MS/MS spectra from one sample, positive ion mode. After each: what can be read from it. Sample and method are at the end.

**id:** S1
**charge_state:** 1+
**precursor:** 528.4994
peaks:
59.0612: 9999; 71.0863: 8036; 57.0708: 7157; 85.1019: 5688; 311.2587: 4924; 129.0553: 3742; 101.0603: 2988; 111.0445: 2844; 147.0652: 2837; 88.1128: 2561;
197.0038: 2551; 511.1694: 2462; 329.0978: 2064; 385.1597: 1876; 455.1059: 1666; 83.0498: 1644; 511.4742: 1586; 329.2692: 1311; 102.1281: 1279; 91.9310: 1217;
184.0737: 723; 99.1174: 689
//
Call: Precursor loses NH3 to 511.4742. Composition C32H66NO4+; not identified further. Confidence 0.95. Retention 2.6 min.

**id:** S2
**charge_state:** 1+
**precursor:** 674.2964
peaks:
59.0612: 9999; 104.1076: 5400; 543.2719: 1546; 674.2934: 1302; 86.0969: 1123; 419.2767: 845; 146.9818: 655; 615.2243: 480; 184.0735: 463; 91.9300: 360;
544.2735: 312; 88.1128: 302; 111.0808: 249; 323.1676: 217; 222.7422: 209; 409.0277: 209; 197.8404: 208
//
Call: By mass alone: 104.1076 C5H14NO+, 86.0969 C5H12N+, 59.0612 C2H7N2+. Formula: undetermined. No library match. Retention 2.6 min.

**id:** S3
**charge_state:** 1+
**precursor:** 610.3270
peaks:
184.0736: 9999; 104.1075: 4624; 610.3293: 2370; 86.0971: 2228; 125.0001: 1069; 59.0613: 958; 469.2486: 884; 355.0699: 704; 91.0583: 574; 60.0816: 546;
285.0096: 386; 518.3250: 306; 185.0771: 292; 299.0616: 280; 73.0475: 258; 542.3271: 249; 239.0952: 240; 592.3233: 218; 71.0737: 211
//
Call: By mass alone: 104.1075 C5H14NO+, 86.0971 C5H12N+, 60.0816 C3H10N+, 59.0613 C2H7N2+. Formula: undetermined. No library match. Retention 2.6 min.

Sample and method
Organism: Homo sapiens
Mass spectrometer: Q-Exactive
Preparation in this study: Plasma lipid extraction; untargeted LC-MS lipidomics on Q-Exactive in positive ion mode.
Clinical group: normal control
Method: positive mode LC-MS, Q-Exactive
Material: plasma
Project: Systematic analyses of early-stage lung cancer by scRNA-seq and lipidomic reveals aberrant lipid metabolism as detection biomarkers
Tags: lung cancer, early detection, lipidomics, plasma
